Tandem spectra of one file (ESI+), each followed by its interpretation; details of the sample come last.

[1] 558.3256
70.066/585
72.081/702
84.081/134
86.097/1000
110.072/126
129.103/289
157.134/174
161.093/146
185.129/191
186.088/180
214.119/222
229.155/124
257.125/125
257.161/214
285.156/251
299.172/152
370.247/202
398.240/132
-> Fragments with one fitting formula: 161.093 C6H13N2O3+, 157.134 C8H17N2O+, 110.072 C5H8N3+, 86.097 C5H12N+, 84.081 C5H10N+, 72.081 C4H10N+, 70.066 C4H8N+. Retention time: 117 s.

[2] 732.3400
70.065/311 (C4H8N+)
72.081/245 (C4H10N+)
84.045/330 (C4H6NO+)
86.097/1000 (C5H12N+)
101.071/80 (C4H9N2O+)
102.055/500 (C4H8NO2+)
110.071/80 (C5H8N3+)
129.102/79
183.113/239 (C9H15N2O2+)
199.072/91 (C8H11N2O4+)
215.140/305 (C10H19N2O3+)
226.083/252 (C9H12N3O4+)
229.120/110
241.082/102 (C10H13N2O5+)
243.134/332 (C11H19N2O4+)
244.093/335 (C9H14N3O5+)
302.133/79
355.125/103
-> Best ion formula, uncertain: C30H50N7O14+. Retention time: 117 s.

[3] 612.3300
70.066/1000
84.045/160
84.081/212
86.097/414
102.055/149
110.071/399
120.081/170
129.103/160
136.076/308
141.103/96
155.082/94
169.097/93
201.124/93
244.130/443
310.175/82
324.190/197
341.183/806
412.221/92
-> Fragments with one fitting formula: 169.097 C8H13N2O2+, 155.082 C7H11N2O2+, 141.103 C7H13N2O+, 136.076 C8H10NO+, 120.081 C8H10N+, 110.071 C5H8N3+, 102.055 C4H8NO2+, 86.097 C5H12N+, 84.081 C5H10N+, 84.045 C4H6NO+, 70.066 C4H8N+. Retention time: 118 s.

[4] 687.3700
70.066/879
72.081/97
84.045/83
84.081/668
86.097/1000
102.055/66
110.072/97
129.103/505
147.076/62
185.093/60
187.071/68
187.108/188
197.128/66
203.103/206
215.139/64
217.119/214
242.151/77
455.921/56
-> Fragments with one fitting formula: 110.072 C5H8N3+, 102.055 C4H8NO2+, 86.097 C5H12N+, 84.081 C5H10N+, 84.045 C4H6NO+, 72.081 C4H10N+, 70.066 C4H8N+. Retention time: 119 s.

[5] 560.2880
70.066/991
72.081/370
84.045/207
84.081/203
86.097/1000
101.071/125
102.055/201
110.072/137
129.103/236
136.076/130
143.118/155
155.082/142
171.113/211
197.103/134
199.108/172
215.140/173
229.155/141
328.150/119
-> Fragments with one fitting formula: 171.113 C8H15N2O2+, 155.082 C7H11N2O2+, 143.118 C7H15N2O+, 136.076 C8H10NO+, 110.072 C5H8N3+, 102.055 C4H8NO2+, 101.071 C4H9N2O+, 86.097 C5H12N+, 84.081 C5H10N+, 84.045 C4H6NO+, 72.081 C4H10N+, 70.066 C4H8N+. Retention time: 121 s.

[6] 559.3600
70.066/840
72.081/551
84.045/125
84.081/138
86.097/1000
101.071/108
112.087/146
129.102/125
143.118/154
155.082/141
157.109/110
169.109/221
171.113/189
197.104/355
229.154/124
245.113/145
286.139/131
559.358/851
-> Fragments with one fitting formula: 155.082 C7H11N2O2+, 143.118 C7H15N2O+, 112.087 C5H10N3+, 101.071 C4H9N2O+, 86.097 C5H12N+, 84.081 C5H10N+, 84.045 C4H6NO+, 72.081 C4H10N+, 70.066 C4H8N+. Formula candidates: C29H47N6O5+, score 0.08. Retention time: 123 s.

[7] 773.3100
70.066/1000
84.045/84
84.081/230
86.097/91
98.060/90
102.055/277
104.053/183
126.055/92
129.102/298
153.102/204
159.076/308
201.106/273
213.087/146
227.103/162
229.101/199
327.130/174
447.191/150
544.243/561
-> Fragments with one fitting formula: 159.076 C6H11N2O3+, 126.055 C6H8NO2+, 102.055 C4H8NO2+, 98.060 C5H8NO+, 86.097 C5H12N+, 84.081 C5H10N+, 84.045 C4H6NO+, 70.066 C4H8N+. Retention time: 124 s.

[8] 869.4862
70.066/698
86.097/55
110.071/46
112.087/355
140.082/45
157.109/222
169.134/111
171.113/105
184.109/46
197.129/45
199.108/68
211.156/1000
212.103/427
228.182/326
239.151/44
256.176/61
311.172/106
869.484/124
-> Fragments with one fitting formula: 171.113 C8H15N2O2+, 169.134 C9H17N2O+, 112.087 C5H10N3+, 86.097 C5H12N+, 70.066 C4H8N+. Retention time: 129 s.

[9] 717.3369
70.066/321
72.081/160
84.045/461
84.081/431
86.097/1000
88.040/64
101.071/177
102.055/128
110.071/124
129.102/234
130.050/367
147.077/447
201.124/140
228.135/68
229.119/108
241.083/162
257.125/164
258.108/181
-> Fragments with one fitting formula: 147.077 C5H11N2O3+, 130.050 C5H8NO3+, 110.071 C5H8N3+, 102.055 C4H8NO2+, 101.071 C4H9N2O+, 88.040 C3H6NO2+, 86.097 C5H12N+, 84.081 C5H10N+, 84.045 C4H6NO+, 72.081 C4H10N+, 70.066 C4H8N+. Retention time: 130 s.

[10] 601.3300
70.066/438 (C4H8N+)
72.081/181 (C4H10N+)
84.045/137 (C4H6NO+)
84.081/226 (C5H10N+)
86.097/1000 (C5H12N+)
101.071/172 (C4H9N2O+)
110.071/141 (C5H8N3+)
129.102/198
147.076/83 (C5H11N2O3+)
183.113/91 (C9H15N2O2+)
186.088/169 (C7H12N3O3+)
187.072/130 (C7H11N2O4+)
187.144/107 (C9H19N2O2+)
200.139/105 (C9H18N3O2+)
204.098/86 (C7H14N3O4+)
211.108/88 (C10H15N2O3+)
215.140/98 (C10H19N2O3+)
228.135/407 (C10H18N3O3+)
-> Best ion formula, uncertain: C25H45N8O9+. This ion alone may not settle the call. Retention time: 135 s.

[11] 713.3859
70.066/1000 (C4H8N+)
72.081/186 (C4H10N+)
84.045/78 (C4H6NO+)
84.081/109 (C5H10N+)
86.097/228 (C5H12N+)
110.072/174 (C5H8N3+)
129.102/96
156.077/75 (C6H10N3O2+)
169.134/177 (C9H17N2O+)
171.112/61 (C8H15N2O2+)
186.124/126 (C8H16N3O2+)
197.129/142 (C10H17N2O2+)
199.108/123 (C9H15N2O3+)
212.103/580 (C9H14N3O3+)
266.150/110 (C13H20N3O3+)
311.172/120
416.215/182
713.379/107 (precursor)
-> Best ion formula, uncertain: C31H53N8O11+. Retention time: 136 s.

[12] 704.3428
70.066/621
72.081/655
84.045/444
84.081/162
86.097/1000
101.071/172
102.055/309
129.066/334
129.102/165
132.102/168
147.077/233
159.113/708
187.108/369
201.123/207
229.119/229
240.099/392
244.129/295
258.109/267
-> Fragments with one fitting formula: 159.113 C7H15N2O2+, 147.077 C5H11N2O3+, 132.102 C6H14NO2+, 129.066 C5H9N2O2+, 102.055 C4H8NO2+, 101.071 C4H9N2O+, 86.097 C5H12N+, 84.081 C5H10N+, 84.045 C4H6NO+, 72.081 C4H10N+, 70.066 C4H8N+. Formula candidates: C32H54N3O12S+, score 0.19. Retention time: 144 s.

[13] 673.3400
70.066/858 (C4H8N+)
72.081/246 (C4H10N+)
84.081/98 (C5H10N+)
86.097/932 (C5H12N+)
102.055/78 (C4H8NO2+)
110.072/51 (C5H8N3+)
120.066/75 (C4H10NO3+)
129.102/98
169.098/53 (C8H13N2O2+)
187.108/100 (C8H15N2O3+)
199.108/57 (C9H15N2O3+)
201.124/114 (C9H17N2O3+)
215.103/159 (C9H15N2O4+)
217.119/1000 (C9H17N2O4+)
229.119/61 (C10H17N2O4+)
243.134/83 (C11H19N2O4+)
328.187/88 (C15H26N3O5+)
457.231/75
-> Best ion formula, uncertain: C29H49N6O12+. Retention time: 145 s.

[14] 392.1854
56.050/261 (C3H6N+)
61.011/127 (C2H5S+)
70.066/594 (C4H8N+)
72.081/295 (C4H10N+)
84.045/170 (C4H6NO+)
86.097/674 (C5H12N+)
104.053/1000 (C4H10NS+)
110.071/211 (C5H8N3+)
116.071/122 (C5H10NO2+)
120.081/151 (C8H10N+)
129.102/175
132.102/202 (C6H14NO2+)
170.064/158 (C8H12NOS+)
188.074/594 (C8H14NO2S+)
197.129/197 (C10H17N2O2+ (loss of C6H13NO4S))
233.096/675 (C9H17N2O3S+ (loss of C7H13NO3))
243.134/360 (C11H19N2O4+ (loss of C5H11NO2S))
261.091/492 (C10H17N2O4S+ (loss of C6H13NO2))
-> Tentatively Met-Glu-Leu, CSCCC(N)C(=O)NC(CCC(=O)O)C(=O)NC(CC(C)C)C(=O)O or a related isomer (C16H29N3O6S, [M+H]+). Retention time: 152 s.
Possible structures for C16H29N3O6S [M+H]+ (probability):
  Met-Glu-Leu, CSCCC(N)C(=O)NC(CCC(=O)O)C(=O)NC(CC(C)C)C(=O)O 0.08
  Met-Glu-Ile, CCC(C)C(NC(=O)C(CCC(=O)O)NC(=O)C(N)CCSC)C(=O)O 0.06
  not listed 0.86

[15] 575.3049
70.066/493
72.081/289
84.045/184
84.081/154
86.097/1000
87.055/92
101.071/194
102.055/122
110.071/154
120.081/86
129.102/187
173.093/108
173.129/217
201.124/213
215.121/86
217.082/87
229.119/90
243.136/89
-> Fragments with one fitting formula: 173.129 C8H17N2O2+, 173.093 C7H13N2O3+, 120.081 C8H10N+, 110.071 C5H8N3+, 102.055 C4H8NO2+, 101.071 C4H9N2O+, 87.055 C3H7N2O+, 86.097 C5H12N+, 84.081 C5H10N+, 84.045 C4H6NO+, 72.081 C4H10N+, 70.066 C4H8N+. Formula candidates: C24H43N6O10+, score 0.10. Retention time: 153 s.

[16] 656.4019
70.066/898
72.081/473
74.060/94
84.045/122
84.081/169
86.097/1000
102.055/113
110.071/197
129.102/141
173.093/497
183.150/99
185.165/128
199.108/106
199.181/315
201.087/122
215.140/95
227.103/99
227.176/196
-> Fragments with one fitting formula: 173.093 C7H13N2O3+, 110.071 C5H8N3+, 102.055 C4H8NO2+, 86.097 C5H12N+, 84.081 C5H10N+, 84.045 C4H6NO+, 74.060 C3H8NO+, 72.081 C4H10N+, 70.066 C4H8N+. Retention time: 155 s.

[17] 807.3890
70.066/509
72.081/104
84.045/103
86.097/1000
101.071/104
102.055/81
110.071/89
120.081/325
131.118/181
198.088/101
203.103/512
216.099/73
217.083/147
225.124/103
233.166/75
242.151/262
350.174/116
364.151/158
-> Fragments with one fitting formula: 131.118 C6H15N2O+, 120.081 C8H10N+, 110.071 C5H8N3+, 102.055 C4H8NO2+, 101.071 C4H9N2O+, 86.097 C5H12N+, 84.045 C4H6NO+, 72.081 C4H10N+, 70.066 C4H8N+. Retention time: 156 s.

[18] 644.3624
70.066/697 (C4H8N+)
72.081/385 (C4H10N+)
74.060/79 (C3H8NO+)
84.045/129 (C4H6NO+)
84.081/129 (C5H10N+)
86.097/1000 (C5H12N+)
87.055/298 (C3H7N2O+)
101.071/69 (C4H9N2O+)
102.055/95 (C4H8NO2+)
110.071/167 (C5H8N3+)
120.081/121 (C8H10N+)
129.102/190
147.077/77 (C5H11N2O3+)
171.113/72 (C8H15N2O2+)
201.123/99 (C9H17N2O3+)
215.139/69 (C10H19N2O3+)
229.120/77
229.155/126 (C11H21N2O3+)
-> Ion C28H50N7O10+, likely [M+H]+ of C28H49N7O10; structure open. This scan alone may not settle the call. Retention time: 168 s.

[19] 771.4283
70.066/991 (C4H8N+)
72.081/490 (C4H10N+)
86.097/569 (C5H12N+)
145.061/89 (C5H9N2O3+)
183.149/75 (C10H19N2O+)
185.055/75 (C7H9N2O4+)
185.165/199 (C10H21N2O+)
211.181/75 (C12H23N2O+)
213.160/93 (C11H21N2O2+)
216.098/236 (C8H14N3O4+)
229.155/1000 (C11H21N2O3+)
230.158/76
242.078/176 (C9H12N3O5+)
260.088/131 (C9H14N3O6+)
315.167/100
331.125/229
430.194/141
543.279/160
-> Best ion formula, uncertain: C34H59N8O12+. Retention time: 168 s.

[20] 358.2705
69.070/24
70.066/48 (C4H8N+)
72.081/24
84.081/14
86.097/1000 (C5H12N+)
87.100/20
129.102/22
132.102/11
199.181/372 (C11H23N2O+ (loss of C7H13NO3))
200.184/19
227.176/110 (C12H23N2O2+ (loss of C6H13NO2))
245.186/42 (C12H25N2O3+ (loss of C6H11NO))
-> Ion C18H36N3O4+, likely [M+H]+ of C18H35N3O4; structure open. Retention time: 178 s.
Possible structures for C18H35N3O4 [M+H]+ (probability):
  Leu-leu-leu, CC(C)CC(N)C(=O)NC(CC(C)C)C(=O)NC(CC(C)C)C(=O)O 0.15
  Ile-Ile-Ile, CCC(C)C(N)C(=O)NC(C(=O)NC(C(=O)O)C(C)CC)C(C)CC 0.04
  not listed 0.81

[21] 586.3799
70.066/1000 (C4H8N+)
72.081/300 (C4H10N+)
84.045/54 (C4H6NO+)
84.081/71 (C5H10N+)
86.097/878 (C5H12N+)
120.081/61 (C8H10N+)
129.102/86
173.129/95 (C8H17N2O2+)
183.150/147 (C10H19N2O+)
185.165/200 (C10H21N2O+)
199.181/158 (C11H23N2O+)
201.124/94 (C9H17N2O3+)
211.145/87 (C11H19N2O2+)
213.160/135 (C11H21N2O2+)
227.176/192 (C12H23N2O2+)
247.110/213 (C16H13N3+•)
286.176/171 (C13H24N3O4+)
340.260/55 (C18H34N3O3+)
-> Ion C28H52N5O8+, likely [M+H]+ of C28H51N5O8; structure open. Retention time: 184 s.

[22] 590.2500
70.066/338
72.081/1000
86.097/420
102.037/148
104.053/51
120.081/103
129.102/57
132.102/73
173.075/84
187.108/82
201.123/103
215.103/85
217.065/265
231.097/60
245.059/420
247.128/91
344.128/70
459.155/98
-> Fragments with one fitting formula: 132.102 C6H14NO2+, 120.081 C8H10N+, 86.097 C5H12N+, 72.081 C4H10N+, 70.066 C4H8N+. Retention time: 185 s.

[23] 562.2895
70.066/252 (C4H8N+)
72.081/76 (C4H10N+)
84.045/41 (C4H6NO+)
86.097/1000 (C5H12N+)
87.100/33
102.055/31
104.053/39
110.071/51 (C5H8N3+)
120.081/61 (C8H10N+)
129.102/35
150.059/63 (C5H12NO2S+)
157.134/269 (C8H17N2O+)
185.129/255 (C9H17N2O2+)
201.124/61 (C9H17N2O3+)
229.119/78 (C10H17N2O4+)
229.155/45 (C11H21N2O3+)
265.085/60
298.213/30
-> Best ion formula, uncertain: C24H44N5O8S+. Retention time: 186 s.

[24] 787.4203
70.066/261 (C4H8N+)
72.081/105 (C4H10N+)
86.097/1000 (C5H12N+)
102.055/68 (C4H8NO2+)
143.118/108 (C7H15N2O+)
171.113/112 (C8H15N2O2+)
183.113/61 (C9H15N2O2+)
197.129/44 (C10H17N2O2+)
205.082/107 (C7H13N2O5+)
215.140/161 (C10H19N2O3+)
228.135/241 (C10H18N3O3+)
243.134/173 (C11H19N2O4+)
283.203/49 (C15H27N2O3+)
311.198/43
313.223/83 (C15H29N4O3+)
357.178/51
470.260/42
545.295/49
-> Ion C34H59N8O13+, likely [M+H]+ of C34H58N8O13; structure open. Retention time: 187 s.

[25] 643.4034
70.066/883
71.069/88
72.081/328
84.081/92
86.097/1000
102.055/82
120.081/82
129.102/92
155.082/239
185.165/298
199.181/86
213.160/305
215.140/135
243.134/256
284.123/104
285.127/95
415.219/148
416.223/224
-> Fragments with one fitting formula: 155.082 C7H11N2O2+, 120.081 C8H10N+, 102.055 C4H8NO2+, 86.097 C5H12N+, 84.081 C5H10N+, 72.081 C4H10N+, 70.066 C4H8N+. Formula candidates: C30H55N6O9+, score 0.21. Retention time: 190 s.

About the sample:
Sample origin: Mus musculus
Mass spectrometer: Q Exactive
This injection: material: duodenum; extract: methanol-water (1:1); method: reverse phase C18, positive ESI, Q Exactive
Study: ABX 3D Mouse Plates 1-16
